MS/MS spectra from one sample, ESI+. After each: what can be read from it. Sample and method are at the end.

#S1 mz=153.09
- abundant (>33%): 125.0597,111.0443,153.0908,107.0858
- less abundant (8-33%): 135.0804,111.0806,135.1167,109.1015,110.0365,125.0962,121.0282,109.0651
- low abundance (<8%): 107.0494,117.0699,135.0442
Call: Low-mass fragments fit 135.0804 C9H11O+, 125.0962 C8H13O+, 125.0597 C7H9O2+, 111.0806 C7H11O+, 111.0443 C6H7O2+, 109.1015 C8H13+, 109.0651 C7H9O+, 107.0858 C8H11+, 107.0494 C7H7O+. Elutes at 1.0 min.

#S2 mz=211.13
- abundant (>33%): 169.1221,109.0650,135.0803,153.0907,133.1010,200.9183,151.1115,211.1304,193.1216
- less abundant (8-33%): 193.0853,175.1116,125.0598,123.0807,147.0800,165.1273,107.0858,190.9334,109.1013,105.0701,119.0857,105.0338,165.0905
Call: Low-mass fragments fit 169.1221 C10H17O2+, 135.0803 C9H11O+. Elutes at 1.0 min.

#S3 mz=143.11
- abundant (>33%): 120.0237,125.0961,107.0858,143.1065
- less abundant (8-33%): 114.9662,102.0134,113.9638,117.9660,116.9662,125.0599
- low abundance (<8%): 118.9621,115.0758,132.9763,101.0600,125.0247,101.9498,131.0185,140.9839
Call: Not annotated. Elutes at 1.0 min.

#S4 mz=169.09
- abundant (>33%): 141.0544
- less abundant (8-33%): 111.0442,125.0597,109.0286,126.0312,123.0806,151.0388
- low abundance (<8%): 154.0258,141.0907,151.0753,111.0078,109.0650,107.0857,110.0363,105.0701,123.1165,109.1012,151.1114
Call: Unassigned. Elutes at 1.0 min.

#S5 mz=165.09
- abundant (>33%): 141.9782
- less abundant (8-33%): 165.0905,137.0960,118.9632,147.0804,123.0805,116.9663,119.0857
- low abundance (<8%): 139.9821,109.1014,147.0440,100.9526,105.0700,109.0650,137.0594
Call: Low-mass fragments fit 137.0960 C9H13O+, 123.0805 C8H11O+, 119.0857 C9H11+, 109.1014 C8H13+. Elutes at 1.0 min.

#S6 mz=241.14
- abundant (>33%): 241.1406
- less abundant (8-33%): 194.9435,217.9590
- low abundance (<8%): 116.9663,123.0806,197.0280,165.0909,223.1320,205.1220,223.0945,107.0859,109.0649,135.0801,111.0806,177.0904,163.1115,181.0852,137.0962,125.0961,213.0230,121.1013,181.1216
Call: Unassigned. Elutes at 1.0 min.

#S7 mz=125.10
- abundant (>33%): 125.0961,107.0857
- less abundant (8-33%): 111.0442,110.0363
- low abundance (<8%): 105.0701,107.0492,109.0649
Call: No annotation. Elutes at 1.0 min.

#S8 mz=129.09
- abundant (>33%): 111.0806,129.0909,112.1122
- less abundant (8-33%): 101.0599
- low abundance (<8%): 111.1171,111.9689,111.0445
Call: Low-mass fragments fit 111.0806 C7H11O+, 101.0599 C5H9O2+. Elutes at 1.0 min.

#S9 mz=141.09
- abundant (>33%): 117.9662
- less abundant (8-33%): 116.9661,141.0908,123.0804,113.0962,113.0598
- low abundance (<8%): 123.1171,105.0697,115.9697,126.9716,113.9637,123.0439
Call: Low-mass fragments fit 123.0804 C8H11O+, 113.0962 C7H13O+, 113.0598 C6H9O2+. Elutes at 1.0 min.

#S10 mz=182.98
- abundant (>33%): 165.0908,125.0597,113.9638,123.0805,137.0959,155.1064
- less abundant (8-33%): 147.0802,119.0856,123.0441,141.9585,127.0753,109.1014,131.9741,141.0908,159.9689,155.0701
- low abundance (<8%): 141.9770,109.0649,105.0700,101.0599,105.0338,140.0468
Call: Unknown. Elutes at 1.0 min.

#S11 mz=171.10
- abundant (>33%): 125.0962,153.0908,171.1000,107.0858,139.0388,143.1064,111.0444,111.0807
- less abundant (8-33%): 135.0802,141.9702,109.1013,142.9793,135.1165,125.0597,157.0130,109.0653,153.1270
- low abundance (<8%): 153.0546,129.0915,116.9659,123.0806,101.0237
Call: Low-mass fragments fit 143.1064 C8H15O2+, 125.0962 C8H13O+, 125.0597 C7H9O2+, 111.0807 C7H11O+, 111.0444 C6H7O2+, 109.1013 C8H13+, 107.0858 C8H11+. Elutes at 1.0 min.

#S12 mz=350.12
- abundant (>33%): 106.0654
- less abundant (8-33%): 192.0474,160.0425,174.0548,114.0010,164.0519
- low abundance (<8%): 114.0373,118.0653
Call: Low-mass fragments fit 106.0654 C7H8N+. Elutes at 1.0 min.

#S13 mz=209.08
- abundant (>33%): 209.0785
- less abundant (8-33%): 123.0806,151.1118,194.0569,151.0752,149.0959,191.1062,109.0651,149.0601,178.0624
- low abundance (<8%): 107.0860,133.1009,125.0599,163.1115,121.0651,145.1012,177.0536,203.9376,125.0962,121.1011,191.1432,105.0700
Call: Low-mass fragments fit 149.0959 C10H13O+, 133.1009 C10H13+, 125.0962 C8H13O+, 125.0599 C7H9O2+, 123.0806 C8H11O+, 121.1011 C9H13+, 121.0651 C8H9O+, 109.0651 C7H9O+, 107.0860 C8H11+, 105.0700 C8H9+. Elutes at 1.0 min.

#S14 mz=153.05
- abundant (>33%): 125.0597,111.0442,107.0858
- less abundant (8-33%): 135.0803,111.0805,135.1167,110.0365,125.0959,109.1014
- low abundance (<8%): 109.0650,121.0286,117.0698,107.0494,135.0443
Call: Unknown. Elutes at 1.0 min.

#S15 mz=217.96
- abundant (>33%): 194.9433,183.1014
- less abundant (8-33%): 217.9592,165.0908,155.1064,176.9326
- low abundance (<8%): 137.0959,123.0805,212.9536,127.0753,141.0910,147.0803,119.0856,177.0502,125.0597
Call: Probably not a sample metabolite as such: salt cluster ion, C4H7NO3NaK2+. This scan alone may not settle the call. Estimated probability 0.94. Elutes at 1.0 min.

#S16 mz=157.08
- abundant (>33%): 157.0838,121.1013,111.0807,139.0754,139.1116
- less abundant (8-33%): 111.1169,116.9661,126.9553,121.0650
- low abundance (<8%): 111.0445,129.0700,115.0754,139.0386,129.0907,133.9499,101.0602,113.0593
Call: Not annotated. Elutes at 1.0 min.

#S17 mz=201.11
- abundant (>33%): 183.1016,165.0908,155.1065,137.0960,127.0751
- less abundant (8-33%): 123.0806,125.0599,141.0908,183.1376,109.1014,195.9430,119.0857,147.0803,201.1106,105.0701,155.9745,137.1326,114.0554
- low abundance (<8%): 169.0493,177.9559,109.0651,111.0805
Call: Ion formula probably C13H14NO+. The selected precursor is its M+1 isotope peak. Elutes at 1.0 min.

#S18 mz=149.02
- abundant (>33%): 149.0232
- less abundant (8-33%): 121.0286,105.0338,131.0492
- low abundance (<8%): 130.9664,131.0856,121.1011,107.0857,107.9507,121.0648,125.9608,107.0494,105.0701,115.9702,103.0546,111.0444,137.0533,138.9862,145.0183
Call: Unassigned. Elutes at 1.1 min.

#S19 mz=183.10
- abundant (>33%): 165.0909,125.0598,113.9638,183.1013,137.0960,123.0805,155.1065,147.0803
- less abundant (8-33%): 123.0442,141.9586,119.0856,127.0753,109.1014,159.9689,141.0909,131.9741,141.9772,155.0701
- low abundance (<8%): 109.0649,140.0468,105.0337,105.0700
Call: Low-mass fragments fit 155.1065 C9H15O2+, 155.0701 C8H11O3+, 141.0909 C8H13O2+, 137.0960 C9H13O+, 127.0753 C7H11O2+, 125.0598 C7H9O2+, 123.0805 C8H11O+, 123.0442 C7H7O2+, 119.0856 C9H11+, 109.1014 C8H13+, 109.0649 C7H9O+, 105.0700 C8H9+. Elutes at 1.1 min.

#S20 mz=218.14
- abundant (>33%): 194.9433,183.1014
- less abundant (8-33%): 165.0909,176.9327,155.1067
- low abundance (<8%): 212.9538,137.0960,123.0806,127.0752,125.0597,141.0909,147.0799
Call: Low-mass fragments fit 155.1067 C9H15O2+. Elutes at 1.1 min.

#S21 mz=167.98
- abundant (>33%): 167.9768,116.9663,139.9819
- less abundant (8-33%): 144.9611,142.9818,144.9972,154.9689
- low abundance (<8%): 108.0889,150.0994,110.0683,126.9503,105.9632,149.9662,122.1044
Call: Likely inorganic or metal-containing ion. Estimated probability 0.80. Elutes at 1.1 min.

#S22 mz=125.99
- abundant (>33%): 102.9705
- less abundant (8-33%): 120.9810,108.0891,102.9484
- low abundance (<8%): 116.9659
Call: Likely inorganic or metal-containing ion. Estimated probability 0.80. Elutes at 1.1 min.

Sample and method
Organisms in the study include: Homo sapiens, Felis catus
MS platform: qExactive
Method: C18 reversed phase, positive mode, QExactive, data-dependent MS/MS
Extract: 70% methanol swab extract
Project: Fermentation Festival Samples GNPS
Repository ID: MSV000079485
